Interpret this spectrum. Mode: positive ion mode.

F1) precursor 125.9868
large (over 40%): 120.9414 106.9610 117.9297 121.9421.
Reads as inorganic or metal-containing ion. Confidence 0.65. Observed at 2.7 min.

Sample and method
Organism: Homo sapiens
Acquired on: maXis
Study design: Mucus samples from cystic fibrosis patients (paired lung and sinus), non-CF sinusitis patients and healthy controls were profiled by LC-MS/MS. The design allows comparing sample site (lung vs sinus) within patients.
Preparation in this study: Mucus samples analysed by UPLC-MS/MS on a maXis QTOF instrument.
This injection: material: sinus mucus
Data set: CF sinusitis samples
Keywords: cystic fibrosis, sinusitis, sputum
